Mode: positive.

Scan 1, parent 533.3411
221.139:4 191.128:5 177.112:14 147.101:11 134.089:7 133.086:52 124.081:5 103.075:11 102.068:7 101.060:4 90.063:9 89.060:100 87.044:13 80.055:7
Fragments with one fitting formula: 147.101 C7H15O3+, 133.086 C6H13O3+, 103.075 C5H11O2+, 89.060 C4H9O2+, 87.044 C4H7O2+. Formula: undetermined. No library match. It comes off at 340 s.

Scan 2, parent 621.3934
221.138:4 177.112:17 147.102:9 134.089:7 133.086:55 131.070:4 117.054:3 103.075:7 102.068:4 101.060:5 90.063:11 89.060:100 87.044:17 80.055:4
Fragments with one fitting formula: 147.102 C7H15O3+, 133.086 C6H13O3+, 103.075 C5H11O2+, 89.060 C4H9O2+, 87.044 C4H7O2+. Formula: undetermined. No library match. It comes off at 356 s.

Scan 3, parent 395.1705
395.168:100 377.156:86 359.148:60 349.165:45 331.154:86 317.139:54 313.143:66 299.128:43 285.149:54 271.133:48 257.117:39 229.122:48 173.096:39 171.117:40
Precursor loses 2 H2O to 359.148, CH2O2 to 349.165, CH2O2 + H2O to 331.154. Main product ions: 359.148 C20H23O6+, 331.154 C19H23O5+, 313.143 C19H21O4+. Ion C20H27O8+, likely [M+H]+ of C20H26O8; structure open. Confidence 0.85. It comes off at 364 s.

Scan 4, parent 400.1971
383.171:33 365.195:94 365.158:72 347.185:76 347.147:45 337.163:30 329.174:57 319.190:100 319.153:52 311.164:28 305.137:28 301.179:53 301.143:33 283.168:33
Precursor loses NH3 to 383.171. Main product ions: 383.171 C19H27O8+, 305.137 C17H21O5+, 301.143 C18H21O4+. Ion C19H30NO8+, likely [M+NH4]+ of C19H26O8; structure open. It comes off at 364 s.

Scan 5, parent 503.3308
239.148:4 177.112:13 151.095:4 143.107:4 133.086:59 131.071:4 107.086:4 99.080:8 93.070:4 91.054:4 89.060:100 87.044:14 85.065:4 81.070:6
Fragments with one fitting formula: 133.086 C6H13O3+, 99.080 C6H11O+, 89.060 C4H9O2+, 87.044 C4H7O2+, 81.070 C6H9+. Formula: undetermined. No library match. It comes off at 378 s.

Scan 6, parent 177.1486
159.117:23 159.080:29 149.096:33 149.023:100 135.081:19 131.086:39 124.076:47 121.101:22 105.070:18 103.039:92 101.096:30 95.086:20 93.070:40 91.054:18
Fragments: 101.096 C6H13O+, 95.086 C7H11+, 93.070 C7H9+. Ion C9H21O3+, likely [M+H]+ of C9H20O3; structure open. Some main peaks are unassigned, so the spectrum may be mixed. It comes off at 340 s.

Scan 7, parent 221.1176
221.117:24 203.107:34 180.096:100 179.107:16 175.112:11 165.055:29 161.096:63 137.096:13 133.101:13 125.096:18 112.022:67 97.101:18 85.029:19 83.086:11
Precursor loses H2O to 203.107, C2H2O to 179.107, C4H8 to 165.055, C2H4O2 to 161.096. Main product ions: 203.107 C13H15O2+, 165.055 C9H9O3+, 161.096 C11H13O+, 85.029 C4H5O2+. Composition C13H17O3+; not identified further. Confidence 1.00. It comes off at 399 s.
Ranked candidates for C13H16O3 [M+H]+: CC(=O)C=CC12OC1(C)C=CC(=O)C2(C)C 0.10; something else 0.90

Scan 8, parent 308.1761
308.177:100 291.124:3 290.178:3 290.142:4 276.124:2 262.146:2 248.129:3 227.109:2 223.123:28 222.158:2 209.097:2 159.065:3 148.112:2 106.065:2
Main product ions: 223.123 C15H15N2+, 209.097 C15H13O+, 148.112 C10H14N+, 106.065 C7H8N+. Ion C19H22N3O+, likely [M+H]+ of C19H21N3O; structure open. Confidence 0.90. It comes off at 362 s.

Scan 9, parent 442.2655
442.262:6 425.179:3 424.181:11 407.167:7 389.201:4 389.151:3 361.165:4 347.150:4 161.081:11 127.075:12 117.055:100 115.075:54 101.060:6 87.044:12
Assigned ions: 161.081 C7H13O4+, 127.075 C7H11O2+, 117.055 C5H9O3+, 115.075 C6H11O2+, 101.060 C5H9O2+, 87.044 C4H7O2+. Ion C19H40NO10+, likely [M+NH4]+ of C19H36O10; structure open. Confidence 0.87. It comes off at 394 s.

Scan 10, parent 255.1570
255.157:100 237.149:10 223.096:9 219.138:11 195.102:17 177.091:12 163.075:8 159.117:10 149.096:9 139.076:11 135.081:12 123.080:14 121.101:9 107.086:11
Composition C12H24NaO4+; not identified further. Another ion of the same compound would help confirm this. Confidence 0.97. It comes off at 382 s.

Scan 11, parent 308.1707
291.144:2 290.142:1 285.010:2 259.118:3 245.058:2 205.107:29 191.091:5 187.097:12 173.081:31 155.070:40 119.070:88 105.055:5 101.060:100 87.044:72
Fragment formulas: 119.070 C5H11O3+, 101.060 C5H9O2+. [M+NH4]+ of C13H22O7; best candidate, uncertain: COC(=O)CC(C)OC(=O)CC(C)OC(=O)CC(C)O. Confidence 0.51. It comes off at 374 s.
Ranked candidates for C13H22O7 [M+NH4]+: COC(=O)CC(C)OC(=O)CC(C)OC(=O)CC(C)O 0.51; something else 0.49

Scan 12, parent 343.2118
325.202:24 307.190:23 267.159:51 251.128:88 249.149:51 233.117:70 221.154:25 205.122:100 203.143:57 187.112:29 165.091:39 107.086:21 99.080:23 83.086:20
Precursor loses H2O to 325.202, 2 H2O to 307.190. Peaks explained: 325.202 C18H29O5+, 267.159 C15H23O4+, 249.149 C15H21O3+, 221.154 C14H21O2+, 187.112 C13H15O+, 165.091 C10H13O2+. Ion formula probably C18H31O6+. Confidence 0.81. It comes off at 345 s.

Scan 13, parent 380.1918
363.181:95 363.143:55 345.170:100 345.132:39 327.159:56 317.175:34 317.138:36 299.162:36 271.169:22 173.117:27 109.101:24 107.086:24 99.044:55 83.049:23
Fragments with one fitting formula: 173.117 C9H17O3+, 109.101 C8H13+, 107.086 C8H11+, 99.044 C5H7O2+, 83.049 C5H7O+. Formula: undetermined. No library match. It comes off at 391 s.

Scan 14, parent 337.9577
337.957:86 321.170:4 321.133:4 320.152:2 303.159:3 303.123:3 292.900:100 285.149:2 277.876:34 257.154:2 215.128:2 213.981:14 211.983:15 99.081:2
Precursor loses C2H7N to 292.900. Formula candidates: C14H10BrClNO2+ (59% of fragment height). Top candidate: [M+H]+ of C14H9BrClNO2. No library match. It comes off at 350 s.

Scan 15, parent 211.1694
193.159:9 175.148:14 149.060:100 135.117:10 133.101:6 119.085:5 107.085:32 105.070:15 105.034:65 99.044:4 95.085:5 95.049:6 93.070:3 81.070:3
Precursor loses 2 H2O to 175.148. Assigned ions: 175.148 C13H19+, 107.085 C8H11+, 105.070 C8H9+. Ion C13H23O2+, likely [M+H]+ of C13H22O2; structure open. It comes off at 345 s.

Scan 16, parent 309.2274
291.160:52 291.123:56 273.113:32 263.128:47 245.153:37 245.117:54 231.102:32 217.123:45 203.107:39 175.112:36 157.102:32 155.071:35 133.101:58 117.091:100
Main product ions: 133.101 C10H13+, 117.091 C6H13O2+. [M+H]+ of C15H32O6; probably PPG (5), CC(O)COC(C)COC(C)COC(C)COC(C)CO or a near isomer. Some main peaks are unassigned, so the spectrum may be mixed. It comes off at 335 s.

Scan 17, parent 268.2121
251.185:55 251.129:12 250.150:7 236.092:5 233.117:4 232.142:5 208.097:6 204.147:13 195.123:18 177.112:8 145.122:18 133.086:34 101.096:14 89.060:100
Precursor loses NH3 to 251.185. Fragments: 251.185 C12H27O5+, 89.060 C4H9O2+. Likely Tetraethyleneglycol monobutyl ether, CCCCOCCOCCOCCOCCO (C12H26O5, [M+NH4]+). Confidence 0.89. It comes off at 340 s.
Ranked candidates for C12H26O5 [M+NH4]+: Tetraethyleneglycol monobutyl ether, CCCCOCCOCCOCCOCCO 0.89; something else 0.11

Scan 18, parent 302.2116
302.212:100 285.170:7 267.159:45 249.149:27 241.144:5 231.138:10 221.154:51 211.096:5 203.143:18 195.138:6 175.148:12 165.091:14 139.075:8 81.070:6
Fragments with one fitting formula: 81.070 C6H9+. Formula: undetermined. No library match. It comes off at 345 s.

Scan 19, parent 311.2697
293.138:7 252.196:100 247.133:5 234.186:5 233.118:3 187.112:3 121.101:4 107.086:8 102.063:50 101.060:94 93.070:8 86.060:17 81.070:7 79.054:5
Precursor loses C3H9N to 252.196. Fragments with one fitting formula: 107.086 C8H11+, 101.060 C5H9O2+, 93.070 C7H9+, 86.060 C4H8NO+, 81.070 C6H9+. Formula: undetermined. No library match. It comes off at 371 s.

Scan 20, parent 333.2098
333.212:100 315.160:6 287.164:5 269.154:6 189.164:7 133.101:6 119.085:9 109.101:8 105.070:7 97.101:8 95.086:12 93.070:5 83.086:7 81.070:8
Fragments with one fitting formula: 119.085 C9H11+, 109.101 C8H13+, 97.101 C7H13+, 95.086 C7H11+, 81.070 C6H9+. Formula candidates: C17H33O4S+ (72% of fragment height). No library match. It comes off at 358 s.

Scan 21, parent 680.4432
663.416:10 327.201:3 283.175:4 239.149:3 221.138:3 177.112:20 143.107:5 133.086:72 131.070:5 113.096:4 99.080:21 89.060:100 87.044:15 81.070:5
Main product ions: 663.416 C30H63O15+, 177.112 C8H17O4+, 133.086 C6H13O3+, 99.080 C6H11O+, 89.060 C4H9O2+, 87.044 C4H7O2+. [M+NH4]+ of C30H62O15; a weak lead is OCCOCCOCCOCCOCCOCCOCCCCOCCOCCOCCOCCOCCOCCOCCO or something close to it. Class: Organooxygen compounds. Confidence 0.52. It comes off at 337 s.
Ranked candidates for C30H62O15 [M+NH4]+: CCOCCOCCOCCOCCOCCOCCOCCOCCOCCOCCOCCOCCOCCOCCO 0.30; OCCOCCOCCOCCOCCOCCOCCCCOCCOCCOCCOCCOCCOCCOCCO 0.17; something else 0.53

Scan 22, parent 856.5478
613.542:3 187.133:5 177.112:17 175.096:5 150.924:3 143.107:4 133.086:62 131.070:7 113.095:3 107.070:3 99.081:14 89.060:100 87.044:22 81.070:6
Fragments: 177.112 C8H17O4+, 133.086 C6H13O3+, 131.070 C6H11O3+, 99.081 C6H11O+, 89.060 C4H9O2+, 87.044 C4H7O2+. Ion formula probably C38H82NO19+. Confidence 0.66. It comes off at 360 s.
Ranked candidates for C38H78O19 [M+NH4]+: CCC(CO)(COCCOCCOCCOCCOCCOCCOCCOCCO)COCCOCCOCCOCCOCCOCCOCCOCCO (in silico) 0.08; OCCOCCOCCOCCOCCOCCOCCOCCOCCCCOCCOCCOCCOCCOCCOCCOCCOCCOCCO 0.04; something else 0.88

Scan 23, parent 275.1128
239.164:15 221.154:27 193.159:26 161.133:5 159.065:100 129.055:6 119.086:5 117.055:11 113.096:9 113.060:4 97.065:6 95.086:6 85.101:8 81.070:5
Ion formula probably C12H19O7+. A better scan would help confirm this. Confidence 0.80. It comes off at 392 s.

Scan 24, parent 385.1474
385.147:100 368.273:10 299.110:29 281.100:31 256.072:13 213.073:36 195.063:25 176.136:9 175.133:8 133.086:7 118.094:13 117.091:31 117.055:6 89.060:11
Assigned ions: 299.110 C12H20NaO7+, 281.100 C12H18NaO6+, 213.073 C8H14NaO5+, 195.063 C8H12NaO4+, 117.091 C6H13O2+, 89.060 C4H9O2+. [M+Na]+ of C16H26O9; a weak lead is CC(O)CC(=O)OC(C)CC(=O)OC(C)CC(=O)OC(C)CC(=O)O or something close to it. Confidence 0.51. It comes off at 374 s.
Ranked candidates for C16H26O9 [M+Na]+: CC(O)CC(=O)OC(C)CC(=O)OC(C)CC(=O)OC(C)CC(=O)O 0.40; something else 0.60

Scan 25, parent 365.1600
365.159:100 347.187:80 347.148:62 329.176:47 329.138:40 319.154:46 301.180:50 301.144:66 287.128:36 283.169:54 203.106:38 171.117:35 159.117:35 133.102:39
Precursor loses H2O to 347.148, 2 H2O to 329.138, CH2O2 to 319.154, CH2O2 + H2O to 301.144. Fragments: 347.148 C19H23O6+, 301.144 C18H21O4+. Ion C19H25O7+, likely [M+H]+ of C19H24O7; structure open. Confidence 0.92. It comes off at 384 s.

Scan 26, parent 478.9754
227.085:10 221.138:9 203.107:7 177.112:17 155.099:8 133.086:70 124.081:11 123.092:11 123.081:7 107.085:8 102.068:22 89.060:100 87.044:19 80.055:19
Fragments with one fitting formula: 133.086 C6H13O3+, 123.092 C7H11N2+, 107.085 C8H11+, 89.060 C4H9O2+, 87.044 C4H7O2+. Formula: undetermined. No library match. It comes off at 369 s.

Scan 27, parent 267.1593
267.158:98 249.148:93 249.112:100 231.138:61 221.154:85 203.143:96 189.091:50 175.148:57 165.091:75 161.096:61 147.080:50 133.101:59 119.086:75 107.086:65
Precursor loses H2O to 249.148, 2 H2O to 231.138, CH2O2 to 221.154, CH2O2 + H2O to 203.143. Assigned ions: 249.148 C15H21O3+, 221.154 C14H21O2+, 203.143 C14H19O+. Composition C15H23O4+; not identified further. Confidence 1.00. It comes off at 347 s.

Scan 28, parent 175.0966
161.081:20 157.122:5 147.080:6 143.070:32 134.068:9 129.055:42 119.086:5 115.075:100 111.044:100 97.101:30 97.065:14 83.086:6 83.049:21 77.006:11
Precursor loses CH4O to 143.070, C2H6O to 129.055, C2H4O2 to 115.075. Fragment formulas: 115.075 C6H11O2+, 111.044 C6H7O2+. Likely Dimethyl adipate, COC(=O)CCCCC(=O)OC (C8H14O4, [M+H]+). Confidence 0.73. It comes off at 357 s.
Ranked candidates for C8H14O4 [M+H]+: Dimethyl adipate, COC(=O)CCCCC(=O)OC 0.73; something else 0.27

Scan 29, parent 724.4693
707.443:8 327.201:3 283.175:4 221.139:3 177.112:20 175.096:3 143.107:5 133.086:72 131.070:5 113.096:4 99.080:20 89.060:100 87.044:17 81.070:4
Peaks explained: 177.112 C8H17O4+, 133.086 C6H13O3+, 99.080 C6H11O+, 89.060 C4H9O2+. Ion C32H70NO16+, likely [M+NH4]+ of C32H66O16; structure open. Class: Organooxygen compounds. Confidence 0.80. It comes off at 343 s.

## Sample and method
Source given for the study: environmental samples
Acquired on: Q Exactive
Preparation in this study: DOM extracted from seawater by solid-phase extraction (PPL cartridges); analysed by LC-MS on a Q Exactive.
Sample metadata: method: Q Exactive LC-MS; setting: coral reef; material: coral reef seawater dissolved organic matter; extract: solid-phase extraction (PPL)
Study: DOM - Curacao Coral Reef
Keywords: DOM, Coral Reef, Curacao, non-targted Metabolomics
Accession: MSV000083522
